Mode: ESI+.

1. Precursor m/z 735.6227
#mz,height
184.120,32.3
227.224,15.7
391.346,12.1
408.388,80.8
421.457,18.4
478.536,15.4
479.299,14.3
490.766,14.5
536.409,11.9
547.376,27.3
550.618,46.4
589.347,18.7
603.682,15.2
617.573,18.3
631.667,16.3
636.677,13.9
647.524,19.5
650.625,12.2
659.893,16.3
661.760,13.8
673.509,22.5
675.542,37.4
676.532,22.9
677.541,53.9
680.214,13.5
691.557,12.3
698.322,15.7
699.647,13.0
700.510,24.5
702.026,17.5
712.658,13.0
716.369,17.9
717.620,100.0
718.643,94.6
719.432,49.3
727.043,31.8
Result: Ion formula probably C44H83N2O6+. tR 1708 s.

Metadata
Sample origin: Homo sapiens
Mass spectrometer: LTQ Orbitrap Velos
Method: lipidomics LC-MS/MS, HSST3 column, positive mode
Material: primary lung fibroblasts
Time: 48 h
Treatment: icMERS-CoV infection
Data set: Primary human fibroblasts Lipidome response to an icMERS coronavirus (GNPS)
